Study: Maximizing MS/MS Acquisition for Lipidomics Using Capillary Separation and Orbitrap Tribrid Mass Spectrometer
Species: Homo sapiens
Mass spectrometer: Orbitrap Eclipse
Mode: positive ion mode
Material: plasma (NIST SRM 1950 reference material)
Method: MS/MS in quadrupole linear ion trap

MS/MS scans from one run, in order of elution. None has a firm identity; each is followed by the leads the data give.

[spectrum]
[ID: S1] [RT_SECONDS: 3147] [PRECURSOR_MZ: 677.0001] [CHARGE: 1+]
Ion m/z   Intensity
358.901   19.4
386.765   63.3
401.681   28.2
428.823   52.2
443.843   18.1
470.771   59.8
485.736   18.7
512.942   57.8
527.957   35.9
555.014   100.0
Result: Likely inorganic or metal-containing ion.

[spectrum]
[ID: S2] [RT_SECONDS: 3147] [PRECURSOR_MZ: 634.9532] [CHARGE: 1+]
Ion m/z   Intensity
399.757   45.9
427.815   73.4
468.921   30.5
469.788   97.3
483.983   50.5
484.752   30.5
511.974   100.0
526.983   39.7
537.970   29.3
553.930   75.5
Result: Likely inorganic or metal-containing ion.

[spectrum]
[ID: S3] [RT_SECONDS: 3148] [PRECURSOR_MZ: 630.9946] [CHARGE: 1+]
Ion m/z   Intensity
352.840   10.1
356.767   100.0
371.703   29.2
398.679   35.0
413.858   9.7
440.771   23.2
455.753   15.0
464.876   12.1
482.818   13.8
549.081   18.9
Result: Likely inorganic or metal-containing ion.

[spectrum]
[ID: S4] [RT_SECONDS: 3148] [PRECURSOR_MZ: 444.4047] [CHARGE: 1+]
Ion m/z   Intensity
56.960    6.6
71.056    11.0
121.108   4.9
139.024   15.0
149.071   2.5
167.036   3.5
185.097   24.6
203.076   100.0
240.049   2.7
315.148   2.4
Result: The ion is C26H54NO4+. A better scan would help confirm this. Some main peaks are unassigned, so the spectrum may be mixed.

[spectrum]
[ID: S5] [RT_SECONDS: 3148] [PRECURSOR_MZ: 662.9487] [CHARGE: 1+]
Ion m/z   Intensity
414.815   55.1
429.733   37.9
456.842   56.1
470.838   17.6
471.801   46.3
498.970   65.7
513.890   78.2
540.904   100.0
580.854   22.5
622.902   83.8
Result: Likely inorganic or metal-containing ion.

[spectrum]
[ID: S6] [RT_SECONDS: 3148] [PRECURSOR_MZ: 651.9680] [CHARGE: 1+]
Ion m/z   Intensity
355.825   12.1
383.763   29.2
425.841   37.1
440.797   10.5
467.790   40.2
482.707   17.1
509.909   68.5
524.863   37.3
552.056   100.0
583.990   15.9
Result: Likely inorganic or metal-containing ion.

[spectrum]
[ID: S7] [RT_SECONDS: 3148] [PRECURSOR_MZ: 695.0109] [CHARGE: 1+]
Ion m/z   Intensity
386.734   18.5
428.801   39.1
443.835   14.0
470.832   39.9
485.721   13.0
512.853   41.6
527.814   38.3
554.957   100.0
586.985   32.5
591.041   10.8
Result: Likely inorganic or metal-containing ion.

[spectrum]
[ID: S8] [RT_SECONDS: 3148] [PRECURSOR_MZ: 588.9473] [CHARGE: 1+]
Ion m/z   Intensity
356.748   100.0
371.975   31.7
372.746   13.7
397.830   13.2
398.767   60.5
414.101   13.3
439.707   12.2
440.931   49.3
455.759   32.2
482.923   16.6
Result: Likely inorganic or metal-containing ion.

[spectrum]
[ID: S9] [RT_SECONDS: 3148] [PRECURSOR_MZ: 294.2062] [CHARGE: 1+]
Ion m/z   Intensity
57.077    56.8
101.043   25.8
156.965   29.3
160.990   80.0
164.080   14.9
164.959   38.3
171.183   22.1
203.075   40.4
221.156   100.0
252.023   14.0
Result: Ion formula probably C17H28NO3+. Some main peaks are unassigned, so the spectrum may be mixed.

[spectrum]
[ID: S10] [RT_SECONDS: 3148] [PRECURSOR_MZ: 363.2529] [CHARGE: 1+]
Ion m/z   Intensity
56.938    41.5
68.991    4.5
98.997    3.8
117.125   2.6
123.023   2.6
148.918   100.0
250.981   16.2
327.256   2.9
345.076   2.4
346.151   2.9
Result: Ion formula probably C22H35O4+. Some main peaks are unassigned, so the spectrum may be mixed.

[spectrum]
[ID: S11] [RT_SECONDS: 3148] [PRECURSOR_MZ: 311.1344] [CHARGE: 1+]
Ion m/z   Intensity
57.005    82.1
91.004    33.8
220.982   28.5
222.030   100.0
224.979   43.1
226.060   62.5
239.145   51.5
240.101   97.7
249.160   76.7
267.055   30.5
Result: Likely siloxane background ion. A better scan would help confirm this.

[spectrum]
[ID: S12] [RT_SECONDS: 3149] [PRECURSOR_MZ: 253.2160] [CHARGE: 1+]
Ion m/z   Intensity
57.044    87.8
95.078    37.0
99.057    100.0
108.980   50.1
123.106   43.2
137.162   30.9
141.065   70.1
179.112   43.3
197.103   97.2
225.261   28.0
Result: No annotation.

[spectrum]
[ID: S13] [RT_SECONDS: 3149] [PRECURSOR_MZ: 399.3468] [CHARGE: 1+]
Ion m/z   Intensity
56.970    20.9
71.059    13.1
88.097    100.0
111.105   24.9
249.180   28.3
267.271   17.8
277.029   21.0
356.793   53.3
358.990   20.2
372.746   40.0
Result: Ion formula probably C24H47O4+. Some main peaks are unassigned, so the spectrum may be mixed.

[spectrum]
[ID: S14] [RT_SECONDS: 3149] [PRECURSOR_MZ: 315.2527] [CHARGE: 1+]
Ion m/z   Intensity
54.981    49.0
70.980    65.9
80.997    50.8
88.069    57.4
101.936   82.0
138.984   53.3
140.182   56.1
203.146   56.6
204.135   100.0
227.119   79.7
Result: Ion formula probably C18H35O4+. Some main peaks are unassigned, so the spectrum may be mixed.

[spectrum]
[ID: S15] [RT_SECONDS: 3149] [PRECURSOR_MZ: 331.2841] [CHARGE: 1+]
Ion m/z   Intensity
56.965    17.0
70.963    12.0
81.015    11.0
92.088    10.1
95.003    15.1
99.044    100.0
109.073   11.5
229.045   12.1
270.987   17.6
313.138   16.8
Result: Ion formula probably C19H39O4+.

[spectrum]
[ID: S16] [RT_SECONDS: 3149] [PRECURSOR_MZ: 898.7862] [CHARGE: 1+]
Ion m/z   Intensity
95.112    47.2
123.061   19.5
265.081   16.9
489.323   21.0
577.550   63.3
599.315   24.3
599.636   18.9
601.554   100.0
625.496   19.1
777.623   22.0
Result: Ion formula probably C57H104NO6+.

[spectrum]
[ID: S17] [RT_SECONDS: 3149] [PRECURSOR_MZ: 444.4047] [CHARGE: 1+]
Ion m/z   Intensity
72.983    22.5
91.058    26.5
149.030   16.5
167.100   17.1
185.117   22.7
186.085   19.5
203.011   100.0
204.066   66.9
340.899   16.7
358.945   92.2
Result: Ion formula probably C26H54NO4+. Some main peaks are unassigned, so the spectrum may be mixed.

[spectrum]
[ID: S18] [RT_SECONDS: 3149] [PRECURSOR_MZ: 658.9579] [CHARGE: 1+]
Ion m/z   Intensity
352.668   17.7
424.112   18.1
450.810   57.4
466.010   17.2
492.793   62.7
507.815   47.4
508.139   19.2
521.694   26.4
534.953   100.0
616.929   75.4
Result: Likely inorganic or metal-containing ion.

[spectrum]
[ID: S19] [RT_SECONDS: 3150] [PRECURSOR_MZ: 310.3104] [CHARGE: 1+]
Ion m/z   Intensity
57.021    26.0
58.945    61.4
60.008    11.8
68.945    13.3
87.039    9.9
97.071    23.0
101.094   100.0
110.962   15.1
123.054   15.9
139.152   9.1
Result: Ion formula probably C20H40NO+. Some main peaks are unassigned, so the spectrum may be mixed.

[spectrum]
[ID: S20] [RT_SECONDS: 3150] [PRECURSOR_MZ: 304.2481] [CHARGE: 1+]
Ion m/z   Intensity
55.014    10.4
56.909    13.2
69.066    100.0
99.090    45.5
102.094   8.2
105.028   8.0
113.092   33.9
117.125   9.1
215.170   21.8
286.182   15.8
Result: Ion formula probably C16H34NO4+. Another ion of the same compound would help confirm this. Some main peaks are unassigned, so the spectrum may be mixed.

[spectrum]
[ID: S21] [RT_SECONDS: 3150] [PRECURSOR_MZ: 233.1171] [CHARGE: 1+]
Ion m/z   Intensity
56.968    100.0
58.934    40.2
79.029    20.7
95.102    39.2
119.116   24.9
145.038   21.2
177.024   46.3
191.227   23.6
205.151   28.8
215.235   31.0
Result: Not annotated.

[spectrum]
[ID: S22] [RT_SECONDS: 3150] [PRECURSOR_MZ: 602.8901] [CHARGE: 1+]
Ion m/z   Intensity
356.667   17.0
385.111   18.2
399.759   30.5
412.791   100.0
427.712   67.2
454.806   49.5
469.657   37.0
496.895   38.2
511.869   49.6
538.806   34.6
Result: Likely inorganic or metal-containing ion.

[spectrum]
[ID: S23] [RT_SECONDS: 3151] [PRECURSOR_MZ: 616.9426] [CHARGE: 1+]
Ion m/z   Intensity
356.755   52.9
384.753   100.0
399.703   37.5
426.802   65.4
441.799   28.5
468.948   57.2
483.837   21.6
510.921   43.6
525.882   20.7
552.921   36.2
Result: Likely inorganic or metal-containing ion.

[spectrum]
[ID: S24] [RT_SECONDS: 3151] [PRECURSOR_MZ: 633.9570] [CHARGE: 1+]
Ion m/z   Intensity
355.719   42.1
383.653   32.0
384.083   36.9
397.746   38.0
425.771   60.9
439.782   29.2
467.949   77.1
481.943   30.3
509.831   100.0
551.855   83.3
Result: Likely inorganic or metal-containing ion.

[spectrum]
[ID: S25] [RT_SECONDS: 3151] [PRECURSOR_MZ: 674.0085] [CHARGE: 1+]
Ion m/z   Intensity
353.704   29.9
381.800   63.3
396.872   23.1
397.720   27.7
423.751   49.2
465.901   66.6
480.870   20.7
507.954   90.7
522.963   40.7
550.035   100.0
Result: Likely inorganic or metal-containing ion.

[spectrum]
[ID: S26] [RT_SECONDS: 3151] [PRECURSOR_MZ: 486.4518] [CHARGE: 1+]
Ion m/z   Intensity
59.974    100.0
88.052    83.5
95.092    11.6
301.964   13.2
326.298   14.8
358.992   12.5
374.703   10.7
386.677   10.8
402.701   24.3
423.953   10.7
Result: Ion formula probably C29H60NO4+.

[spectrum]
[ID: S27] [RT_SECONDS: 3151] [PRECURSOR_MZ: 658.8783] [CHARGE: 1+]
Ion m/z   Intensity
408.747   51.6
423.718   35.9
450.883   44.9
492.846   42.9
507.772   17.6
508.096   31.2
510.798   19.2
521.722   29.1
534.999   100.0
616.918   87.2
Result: Likely inorganic or metal-containing ion.

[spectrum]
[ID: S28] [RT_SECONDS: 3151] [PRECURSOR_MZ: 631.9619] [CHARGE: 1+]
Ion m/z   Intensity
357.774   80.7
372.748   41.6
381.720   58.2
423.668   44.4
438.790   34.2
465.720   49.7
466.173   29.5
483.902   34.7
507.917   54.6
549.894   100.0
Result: Likely inorganic or metal-containing ion.

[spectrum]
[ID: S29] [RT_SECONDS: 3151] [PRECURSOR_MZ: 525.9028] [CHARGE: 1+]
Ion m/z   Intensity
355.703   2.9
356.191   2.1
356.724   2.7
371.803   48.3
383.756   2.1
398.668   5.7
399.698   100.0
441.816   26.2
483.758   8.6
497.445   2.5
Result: Likely inorganic or metal-containing ion.

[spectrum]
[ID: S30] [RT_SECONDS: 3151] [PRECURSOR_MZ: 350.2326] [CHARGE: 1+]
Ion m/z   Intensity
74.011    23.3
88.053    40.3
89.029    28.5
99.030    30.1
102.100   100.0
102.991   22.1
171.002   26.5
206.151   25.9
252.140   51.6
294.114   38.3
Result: Ion formula probably C20H32NO4+. Some main peaks are unassigned, so the spectrum may be mixed.

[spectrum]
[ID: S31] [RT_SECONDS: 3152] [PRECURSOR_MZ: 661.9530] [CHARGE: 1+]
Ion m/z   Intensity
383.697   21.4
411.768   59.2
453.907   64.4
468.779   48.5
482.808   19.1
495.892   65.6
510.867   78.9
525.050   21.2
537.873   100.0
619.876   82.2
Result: Likely inorganic or metal-containing ion.

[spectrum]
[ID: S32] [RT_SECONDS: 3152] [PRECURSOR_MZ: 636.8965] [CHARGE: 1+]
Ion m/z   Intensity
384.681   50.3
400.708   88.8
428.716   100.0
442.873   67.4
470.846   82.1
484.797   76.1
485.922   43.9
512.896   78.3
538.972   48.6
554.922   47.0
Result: Likely inorganic or metal-containing ion.

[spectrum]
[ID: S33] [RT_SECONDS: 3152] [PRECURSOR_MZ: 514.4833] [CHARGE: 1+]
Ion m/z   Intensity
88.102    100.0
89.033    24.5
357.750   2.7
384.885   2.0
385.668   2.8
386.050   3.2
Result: Ion formula probably C31H64NO4+. A better scan would help confirm this. Some main peaks are unassigned, so the spectrum may be mixed.

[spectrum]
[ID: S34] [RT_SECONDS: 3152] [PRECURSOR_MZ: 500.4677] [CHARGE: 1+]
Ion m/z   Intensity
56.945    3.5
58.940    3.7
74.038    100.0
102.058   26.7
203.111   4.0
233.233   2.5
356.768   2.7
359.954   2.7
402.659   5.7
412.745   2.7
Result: Ion formula probably C30H62NO4+. Some main peaks are unassigned, so the spectrum may be mixed.
